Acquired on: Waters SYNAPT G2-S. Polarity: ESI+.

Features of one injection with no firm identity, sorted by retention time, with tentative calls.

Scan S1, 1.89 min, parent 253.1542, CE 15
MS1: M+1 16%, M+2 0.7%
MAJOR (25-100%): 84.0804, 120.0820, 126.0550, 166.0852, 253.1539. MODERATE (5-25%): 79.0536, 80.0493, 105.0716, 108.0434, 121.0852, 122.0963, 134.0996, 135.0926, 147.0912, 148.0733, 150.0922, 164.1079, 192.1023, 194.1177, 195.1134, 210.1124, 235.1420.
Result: Ion formula probably C13H21N2O3+. (p = 0.51).
Peak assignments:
79.0536 C6H7+
80.0493 C5H6N+
84.0804 C5H10N+
108.0434 C6H6NO+
122.0963 C8H12N+
126.0550 C6H8NO2+
135.0926 C8H11N2+
147.0912 C9H11N2+
150.0922 C9H12NO+
166.0852 C9H12NO2+ loss of C4H9NO
192.1023 C11H14NO2+ loss of C2H7NO
194.1177 C11H16NO2+ loss of C2H5NO
195.1134 C10H15N2O2+ loss of C3H6O
210.1124 C11H16NO3+ loss of C2H5N
253.1539 C13H21N2O3+ precursor

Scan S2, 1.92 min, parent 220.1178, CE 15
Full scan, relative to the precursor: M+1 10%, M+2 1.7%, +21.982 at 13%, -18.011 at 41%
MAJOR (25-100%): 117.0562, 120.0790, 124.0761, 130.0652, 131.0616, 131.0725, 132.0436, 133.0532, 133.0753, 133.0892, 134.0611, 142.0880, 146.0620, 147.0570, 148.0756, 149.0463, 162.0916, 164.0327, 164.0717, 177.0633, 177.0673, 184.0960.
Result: Composition C9H18NO5+; not identified further. A better scan would help confirm this.

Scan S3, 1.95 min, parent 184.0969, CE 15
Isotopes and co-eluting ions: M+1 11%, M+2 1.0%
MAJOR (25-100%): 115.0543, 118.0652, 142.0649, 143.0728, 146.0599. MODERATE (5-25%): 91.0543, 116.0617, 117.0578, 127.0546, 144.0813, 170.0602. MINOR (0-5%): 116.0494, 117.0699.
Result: Small ions: 118.0652 C8H8N+, 91.0543 C7H7+. Often a marker: 91.0543 (benzyl or tropylium); isomers are possible.

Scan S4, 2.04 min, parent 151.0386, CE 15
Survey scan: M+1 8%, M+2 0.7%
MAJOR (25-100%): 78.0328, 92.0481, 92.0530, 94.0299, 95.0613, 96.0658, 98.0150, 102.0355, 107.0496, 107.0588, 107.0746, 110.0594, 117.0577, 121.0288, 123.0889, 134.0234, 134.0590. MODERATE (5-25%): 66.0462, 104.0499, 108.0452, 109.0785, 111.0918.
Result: Mass differences fit CH2O to 121.0288, CO2 to 107.0496. Small ions: 107.0496 C7H7O+.

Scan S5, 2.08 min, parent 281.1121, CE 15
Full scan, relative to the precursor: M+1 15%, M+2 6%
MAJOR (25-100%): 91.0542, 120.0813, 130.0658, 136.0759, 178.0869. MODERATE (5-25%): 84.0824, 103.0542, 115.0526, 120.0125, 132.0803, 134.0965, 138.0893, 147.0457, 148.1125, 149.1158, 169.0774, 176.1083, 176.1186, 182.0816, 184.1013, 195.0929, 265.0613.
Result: Ion formula probably C13H17N2O5+. This spectrum alone may not be enough to confirm it. (p = 0.60).
Peak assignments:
91.0542 C7H7+
103.0542 C8H7+
120.0813 C8H10N+
130.0658 C9H8N+
132.0803 C9H10N+
134.0965 C9H12N+
136.0759 C8H10NO+
148.1125 C10H14N+
176.1186 C12H16O+•
178.0869 C10H12NO2+
182.0816 C9H12NO3+ loss of C4H5NO2

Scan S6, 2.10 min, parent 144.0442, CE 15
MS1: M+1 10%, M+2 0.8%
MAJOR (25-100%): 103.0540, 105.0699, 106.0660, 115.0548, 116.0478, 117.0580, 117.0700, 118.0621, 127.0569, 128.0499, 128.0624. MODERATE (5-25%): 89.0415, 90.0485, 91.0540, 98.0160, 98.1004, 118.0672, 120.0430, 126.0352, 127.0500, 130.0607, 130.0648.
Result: Ion formula probably C9H6NO+. Much of the strong signal is not assigned to this ion.

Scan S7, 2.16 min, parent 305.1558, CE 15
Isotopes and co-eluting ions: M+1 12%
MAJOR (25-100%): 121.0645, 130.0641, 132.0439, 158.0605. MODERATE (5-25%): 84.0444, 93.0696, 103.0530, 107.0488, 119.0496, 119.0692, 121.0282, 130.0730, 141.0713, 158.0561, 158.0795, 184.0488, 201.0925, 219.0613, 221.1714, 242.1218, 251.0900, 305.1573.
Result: Small ions: 119.0692 C5H11O3+, 93.0696 C7H9+, 84.0444 C4H6NO+. Often a marker: 84.0444 (glutamate or glutamine fragment); isomers are possible.

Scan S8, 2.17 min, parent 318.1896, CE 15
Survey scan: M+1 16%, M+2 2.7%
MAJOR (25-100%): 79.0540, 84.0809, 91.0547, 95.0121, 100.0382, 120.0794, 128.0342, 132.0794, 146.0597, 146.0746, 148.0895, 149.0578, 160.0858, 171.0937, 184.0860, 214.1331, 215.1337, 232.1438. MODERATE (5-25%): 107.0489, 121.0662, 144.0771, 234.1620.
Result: Small ions: 128.0342 C5H6NO3+, 95.0121 C5H3O2+, 91.0547 C7H7+, 84.0809 C5H10N+, 79.0540 C6H7+. Often a marker: 91.0547 (benzyl or tropylium), 84.0809 (lysine or pipecolate immonium); isomers are possible.

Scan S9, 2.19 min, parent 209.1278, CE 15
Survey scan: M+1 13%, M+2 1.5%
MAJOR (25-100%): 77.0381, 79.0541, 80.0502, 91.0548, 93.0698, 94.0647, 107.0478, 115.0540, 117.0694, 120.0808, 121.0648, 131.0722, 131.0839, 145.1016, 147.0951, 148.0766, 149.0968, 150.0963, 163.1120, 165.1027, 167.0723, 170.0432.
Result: Ion formula probably C11H17N2O2+. A better scan would help confirm this. (p = 0.81).
Peak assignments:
77.0381 C6H5+
79.0541 C6H7+
80.0502 C5H6N+
91.0548 C7H7+
93.0698 C7H9+
94.0647 C6H8N+
115.0540 C9H7+ loss of C2H10N2O2
117.0694 C9H9+ loss of C2H8N2O2
120.0808 C8H10N+ loss of C3H7NO2
121.0648 C8H9O+ loss of C3H8N2O
131.0722 C9H9N+•
149.0968 C10H13O+ loss of CH4N2O
165.1027 C9H13N2O+ loss of C2H4O

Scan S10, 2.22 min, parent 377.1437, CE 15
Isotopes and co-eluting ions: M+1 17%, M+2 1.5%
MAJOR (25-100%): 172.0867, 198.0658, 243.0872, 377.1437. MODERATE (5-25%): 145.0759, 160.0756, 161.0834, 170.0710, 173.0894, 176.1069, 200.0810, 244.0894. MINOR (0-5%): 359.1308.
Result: Likely Riboflavin, Cc1cc2nc3c(=O)[nH]c(=O)nc-3n(CC(O)C(O)C(O)CO)c2cc1C (C17H20N4O6, [M+H]+). (p = 0.88).
Structure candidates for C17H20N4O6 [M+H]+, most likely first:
Riboflavin, Cc1cc2nc3c(=O)[nH]c(=O)nc-3n(CC(O)C(O)C(O)CO)c2cc1C (88%)
other (12%)
Peak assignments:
145.0759 C9H9N2+
160.0756 C10H10NO+
170.0710 C10H8N3+
172.0867 C10H10N3+
176.1069 C11H14NO+
198.0658 C11H8N3O+
200.0810 C11H10N3O+
377.1437 C17H21N4O6+ precursor

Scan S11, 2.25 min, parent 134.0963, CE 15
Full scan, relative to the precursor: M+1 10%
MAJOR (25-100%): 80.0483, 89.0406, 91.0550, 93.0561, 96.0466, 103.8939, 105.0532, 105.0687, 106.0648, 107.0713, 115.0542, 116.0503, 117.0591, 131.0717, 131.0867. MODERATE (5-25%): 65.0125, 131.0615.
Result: Composition C9H12N+; not identified further. Much of the strong signal is not assigned to this ion.

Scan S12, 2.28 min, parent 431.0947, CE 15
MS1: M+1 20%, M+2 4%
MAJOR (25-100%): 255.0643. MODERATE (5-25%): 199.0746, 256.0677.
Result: Ion C21H19O10+, likely [M+H]+ of C21H18O10; structure open. (p = 0.84).
Structure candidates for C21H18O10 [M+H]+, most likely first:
daidzein-7-o-glucuronide, O=C(O)C1OC(Oc2ccc3c(=O)c(-c4ccc(O)cc4)coc3c2)C(O)C(O)C1O (49%)
Daidzein 4'-O-glucuronide, O=C(O)C1OC(Oc2ccc(-c3coc4cc(O)ccc4c3=O)cc2)C(O)C(O)C1O (6%)
other (45%)
Peak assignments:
199.0746 C13H11O2+
255.0643 C15H11O4+

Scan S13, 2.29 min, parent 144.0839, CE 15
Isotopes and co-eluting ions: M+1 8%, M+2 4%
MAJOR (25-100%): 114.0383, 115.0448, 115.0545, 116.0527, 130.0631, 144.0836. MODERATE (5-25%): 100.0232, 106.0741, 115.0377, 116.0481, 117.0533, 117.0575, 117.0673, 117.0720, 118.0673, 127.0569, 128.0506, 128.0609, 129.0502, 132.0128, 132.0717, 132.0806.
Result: Ion formula probably C7H14NS+.

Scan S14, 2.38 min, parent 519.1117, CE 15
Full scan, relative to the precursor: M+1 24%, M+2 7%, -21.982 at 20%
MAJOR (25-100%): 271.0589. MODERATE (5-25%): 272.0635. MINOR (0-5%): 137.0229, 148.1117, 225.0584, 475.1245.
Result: Composition C24H23O13+; not identified further. A better scan would help confirm this. (p = 0.97).
Peak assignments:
137.0229 C7H5O3+
271.0589 C15H11O5+
475.1245 C23H23O11+ loss of CO2

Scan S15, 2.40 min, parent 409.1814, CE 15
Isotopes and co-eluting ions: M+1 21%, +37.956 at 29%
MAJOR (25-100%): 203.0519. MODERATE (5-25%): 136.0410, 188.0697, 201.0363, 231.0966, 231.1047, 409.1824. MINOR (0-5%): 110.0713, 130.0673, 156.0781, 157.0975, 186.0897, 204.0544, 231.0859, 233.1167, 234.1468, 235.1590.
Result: Ion formula probably C16H34KO9+. This ion alone may not settle the call.

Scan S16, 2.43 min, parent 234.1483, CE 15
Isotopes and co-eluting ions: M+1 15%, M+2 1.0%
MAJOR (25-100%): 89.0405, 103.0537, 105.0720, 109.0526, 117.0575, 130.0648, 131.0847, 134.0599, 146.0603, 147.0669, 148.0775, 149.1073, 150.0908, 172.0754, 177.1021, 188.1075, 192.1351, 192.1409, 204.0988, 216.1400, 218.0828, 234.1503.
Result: Ion formula probably C14H20NO2+.

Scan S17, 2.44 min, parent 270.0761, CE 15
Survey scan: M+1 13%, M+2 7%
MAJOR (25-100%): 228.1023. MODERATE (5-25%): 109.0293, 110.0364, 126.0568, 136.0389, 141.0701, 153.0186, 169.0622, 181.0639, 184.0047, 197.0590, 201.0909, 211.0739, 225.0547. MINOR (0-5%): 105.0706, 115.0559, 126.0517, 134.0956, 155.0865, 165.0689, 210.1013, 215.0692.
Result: Small ions: 141.0701 C11H9+, 109.0293 C6H5O2+.

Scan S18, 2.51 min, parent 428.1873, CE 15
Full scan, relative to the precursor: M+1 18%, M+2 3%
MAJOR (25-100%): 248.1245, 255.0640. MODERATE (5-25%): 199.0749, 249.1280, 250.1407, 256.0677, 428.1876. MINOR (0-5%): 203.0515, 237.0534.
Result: Composition C18H31NNaO9+; not identified further. A better scan would help confirm this. Much of the strong signal is not assigned to this ion.

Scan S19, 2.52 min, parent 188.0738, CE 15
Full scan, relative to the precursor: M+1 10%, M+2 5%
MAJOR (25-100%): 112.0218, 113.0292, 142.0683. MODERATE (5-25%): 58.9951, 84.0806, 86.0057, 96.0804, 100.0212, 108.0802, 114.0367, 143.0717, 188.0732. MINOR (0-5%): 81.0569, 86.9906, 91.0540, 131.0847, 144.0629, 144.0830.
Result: Ion C8H14NO2S+, likely [M+H]+ of C8H13NO2S; structure open. (p = 0.77).
Structure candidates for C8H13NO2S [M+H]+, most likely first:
2-butan-2-yl-4,5-dihydro-1,3-thiazole-4-carboxylic acid, CCC(C)C1=NC(C(=O)O)CS1 (45%)
CCCCC1=NC(C(=O)O)CS1 (in silico) (5%)
CCC1(C)C=NC(C(=O)O)CS1 (in silico) (3%)
other (47%)
Peak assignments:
58.9951 C2H3S+
84.0806 C5H10N+
86.0057 C3H4NS+
96.0804 C6H10N+ loss of C2H4O2S
100.0212 C4H6NS+ loss of C4H8O2
108.0802 C7H10N+ loss of CH4O2S
112.0218 C5H6NS+ loss of C3H8O2
114.0367 C5H8NS+ loss of C3H6O2
142.0683 C7H12NS+ loss of CH2O2
188.0732 C8H14NO2S+ precursor

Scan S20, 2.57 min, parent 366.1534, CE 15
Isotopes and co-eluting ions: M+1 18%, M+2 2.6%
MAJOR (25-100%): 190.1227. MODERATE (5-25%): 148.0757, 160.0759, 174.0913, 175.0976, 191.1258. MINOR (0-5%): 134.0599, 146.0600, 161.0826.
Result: Ion formula probably C18H24NO7+. (p = 0.71).
Structure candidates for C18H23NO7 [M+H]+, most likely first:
CC(C)CC1=CC2C(OC(=O)C3OC(O)(CO)C(O)C3O)=CN=C2C=C1 (11%)
other (89%)
Peak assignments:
148.0757 C9H10NO+
160.0759 C10H10NO+
174.0913 C11H12NO+
190.1227 C12H16NO+

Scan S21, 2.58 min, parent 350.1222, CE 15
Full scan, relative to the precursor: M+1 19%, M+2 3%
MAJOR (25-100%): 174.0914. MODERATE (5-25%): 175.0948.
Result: Ion C17H20NO7+, likely [M+H]+ of C17H19NO7; structure open. (p = 0.82).
Peak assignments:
174.0914 C11H12NO+

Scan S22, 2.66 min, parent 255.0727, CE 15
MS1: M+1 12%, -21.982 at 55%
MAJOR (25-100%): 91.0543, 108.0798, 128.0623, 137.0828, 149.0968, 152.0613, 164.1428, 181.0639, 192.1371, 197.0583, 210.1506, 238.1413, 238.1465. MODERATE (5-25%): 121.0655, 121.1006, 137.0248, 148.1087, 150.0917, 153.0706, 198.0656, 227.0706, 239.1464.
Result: Small ions: 121.0655 C8H9O+, 91.0543 C7H7+. Often a marker: 91.0543 (benzyl or tropylium); isomers are possible.
